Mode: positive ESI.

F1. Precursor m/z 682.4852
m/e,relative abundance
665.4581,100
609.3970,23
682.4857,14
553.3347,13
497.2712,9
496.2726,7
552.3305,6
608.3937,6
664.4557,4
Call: Ion formula probably C42H67NO4P+. The selected precursor is its M+2 isotope peak. (p = 0.77). Eluted at 7.7 min.

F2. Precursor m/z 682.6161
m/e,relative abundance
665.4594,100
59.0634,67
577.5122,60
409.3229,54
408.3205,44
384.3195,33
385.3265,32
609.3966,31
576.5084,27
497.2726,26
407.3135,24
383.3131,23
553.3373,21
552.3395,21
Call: Ion formula probably C41H81N2O5+. The selected precursor is its M+1 isotope peak. Eluted at 8.6 min.

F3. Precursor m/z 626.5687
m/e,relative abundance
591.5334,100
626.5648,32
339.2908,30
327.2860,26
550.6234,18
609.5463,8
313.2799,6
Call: Precursor loses H2O + NH3 to 591.5334. Formula: undetermined. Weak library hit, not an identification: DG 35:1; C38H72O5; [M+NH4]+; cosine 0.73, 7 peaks. Eluted at 8.2 min.

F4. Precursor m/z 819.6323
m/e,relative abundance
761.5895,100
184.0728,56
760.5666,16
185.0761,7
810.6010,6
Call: A weak lead: SM 43:6;O2, C48H87N2O6P, [M+H]+. (p = 0.64). Eluted at 7.3 min.
Annotated peaks: 761.5895 = C46H82O6P+; 760.5666 = C45H79NO6P+; 184.0728 = C5H15NO4P+

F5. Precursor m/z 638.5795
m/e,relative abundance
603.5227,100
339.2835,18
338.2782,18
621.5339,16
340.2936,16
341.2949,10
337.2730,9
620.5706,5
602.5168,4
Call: Ion formula probably C40H77O5+. The selected precursor is its M+1 isotope peak. Eluted at 7.8 min.

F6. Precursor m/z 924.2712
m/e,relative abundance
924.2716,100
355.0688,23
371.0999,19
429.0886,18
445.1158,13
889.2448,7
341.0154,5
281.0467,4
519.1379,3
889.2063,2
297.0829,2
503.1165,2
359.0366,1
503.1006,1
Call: Reads as siloxane background ion. (p = 0.95). Eluted at 6.8 min.

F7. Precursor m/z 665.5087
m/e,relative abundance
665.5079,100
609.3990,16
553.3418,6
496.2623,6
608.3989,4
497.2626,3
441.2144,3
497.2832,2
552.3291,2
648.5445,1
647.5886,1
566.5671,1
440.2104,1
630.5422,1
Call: The ion is C41H70NaO5+. Another ion of the same compound would help confirm this. Eluted at 7.8 min.

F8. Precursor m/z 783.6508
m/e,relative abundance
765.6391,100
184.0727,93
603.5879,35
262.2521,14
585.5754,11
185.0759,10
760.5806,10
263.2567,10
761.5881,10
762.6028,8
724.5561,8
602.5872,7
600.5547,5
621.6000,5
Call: Precursor loses H2O to 765.6391, C6H12O6 to 603.5879. Formula: undetermined. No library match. Eluted at 7.5 min.

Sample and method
Organism: Homo sapiens
Clinical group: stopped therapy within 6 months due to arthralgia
Material: serum
Treatment: before aromatase inhibitor therapy
Time: baseline
Method: positive mode
Data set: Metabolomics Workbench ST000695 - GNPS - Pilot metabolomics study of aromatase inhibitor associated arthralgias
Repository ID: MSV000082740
